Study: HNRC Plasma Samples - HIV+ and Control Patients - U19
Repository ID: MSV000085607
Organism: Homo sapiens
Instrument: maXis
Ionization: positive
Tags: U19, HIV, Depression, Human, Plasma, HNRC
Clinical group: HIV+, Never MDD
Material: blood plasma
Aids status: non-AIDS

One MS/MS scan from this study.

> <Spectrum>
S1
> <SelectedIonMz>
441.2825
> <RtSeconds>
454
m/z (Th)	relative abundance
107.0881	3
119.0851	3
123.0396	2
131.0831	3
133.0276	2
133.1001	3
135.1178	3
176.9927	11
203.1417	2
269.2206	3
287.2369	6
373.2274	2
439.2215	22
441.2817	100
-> Low-mass fragments fit 133.1001 C10H13+, 119.0851 C9H11+.
